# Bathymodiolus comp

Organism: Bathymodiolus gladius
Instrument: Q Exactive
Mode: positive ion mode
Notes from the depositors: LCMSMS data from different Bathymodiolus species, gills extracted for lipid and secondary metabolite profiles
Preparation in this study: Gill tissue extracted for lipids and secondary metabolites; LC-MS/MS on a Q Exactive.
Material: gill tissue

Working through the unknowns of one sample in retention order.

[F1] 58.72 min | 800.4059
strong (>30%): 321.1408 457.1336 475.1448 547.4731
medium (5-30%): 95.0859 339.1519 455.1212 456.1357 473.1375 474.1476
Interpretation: Low-mass fragments fit 95.0859 C7H11+. No formula scored well. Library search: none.

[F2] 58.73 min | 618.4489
strong (>30%): 257.2109 [C15H29O3+]
medium (5-30%): 57.0706 [C4H9+] 59.0499 [C3H7O+] 71.0861 [C5H11+] 81.0704 [C6H9+] 95.0860 [C7H11+] 109.1016 [C8H13+] 183.1744 [C12H23O+] 264.2675 362.2456 [C18H37NO4P+]
Interpretation: Tentatively the lipid PE O-28:2 (C33H64NO7P, [M+H]+). Confidence 0.67.

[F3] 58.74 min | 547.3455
strong (>30%): 67.0549 [C5H7+] 69.0705 [C5H9+] 81.0704 [C6H9+] 83.0860 [C6H11+] 95.0859 [C7H11+] 97.1015 [C7H13+] 109.1014 [C8H13+] 121.1013 [C9H13+] 135.1167 [C10H15+] 547.3459 [precursor]
Interpretation: Best ion formula, uncertain: C26H52NaO10+. Another ion of the same compound would help confirm this. Confidence 0.57.

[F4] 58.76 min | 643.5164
strong (>30%): 262.2526 500.4822 [C34H62NO+]
medium (5-30%): 67.0548 [C5H7+] 81.0704 [C6H9+] 83.0859 [C6H11+] 95.0861 [C7H11+] 280.2630 501.4845 518.4936 [C34H64NO2+] 519.4965
Interpretation: Tentatively CCCCCCCCCC=CCCC=CC(O)C(COP(=O)(O)CCN)NC(=O)CCCCCCCCCCCCCCC or a related isomer (C36H71N2O5P, [M+H]+). Confidence 0.52.
Ranked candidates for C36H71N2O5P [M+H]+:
- CCCCCCCCCC=CCCC=CC(O)C(COP(=O)(O)CCN)NC(=O)CCCCCCCCCCCCCCC (0.28)
- none of these (0.72)

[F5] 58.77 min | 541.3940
strong (>30%): 59.0499 [C3H7O+]
medium (5-30%): 57.0341 [C3H5O+] 89.0602 [C4H9O2+ (piece *COC(C)CO)] 90.9771 101.0599 [C5H9O2+] 117.0912 [C6H13O2+]
weak (<5%): 57.0705 274.9513 342.7961 364.7781
Interpretation: Likely PPG (9), CC(O)COC(C)COC(C)COC(C)COC(C)COC(C)COC(C)COC(C)COC(C)CO (C27H56O10, [M+H]+). Likely class: Organooxygen compounds. Confidence 0.71.
Ranked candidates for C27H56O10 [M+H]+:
- PPG (9), CC(O)COC(C)COC(C)COC(C)COC(C)COC(C)COC(C)COC(C)COC(C)CO (0.71)
- none of these (0.29)

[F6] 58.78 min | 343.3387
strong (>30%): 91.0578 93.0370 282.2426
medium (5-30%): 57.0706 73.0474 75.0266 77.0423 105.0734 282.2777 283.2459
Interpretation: Low-mass fragments fit 57.0706 C4H9+. No formula scored well. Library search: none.

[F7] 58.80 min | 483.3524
strong (>30%): 59.0499 [C3H7O+]
medium (5-30%): 57.0343 [C3H5O+] 89.0601 [C4H9O2+] 90.9772 101.0601 [C5H9O2+] 117.0913 [C6H13O2+]
weak (<5%): 69.0704 [C5H9+] 81.0702 [C6H9+] 95.0859 [C7H11+] 133.0861 [C6H13O3+]
Interpretation: [M+H]+ of C24H50O9; probably PPG (8), CC(O)COC(C)COC(C)COC(C)COC(C)COC(C)COC(C)COC(C)CO or a near isomer. Likely class: Organooxygen compounds. Confidence 0.79.
Ranked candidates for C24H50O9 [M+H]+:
- PPG (8), CC(O)COC(C)COC(C)COC(C)COC(C)COC(C)COC(C)COC(C)CO (0.21)
- CC(O)COC(C)COC(C)COC(C)COCC(C)OCC(C)OCC(C)OCC(C)O (0.13)
- none of these (0.66)

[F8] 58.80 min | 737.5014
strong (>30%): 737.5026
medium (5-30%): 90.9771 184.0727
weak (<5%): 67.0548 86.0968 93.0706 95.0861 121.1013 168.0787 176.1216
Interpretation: Low-mass fragments fit 121.1013 C9H13+, 95.0861 C7H11+, 93.0706 C7H9+, 86.0968 C5H12N+, 67.0548 C5H7+. No formula scored well. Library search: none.
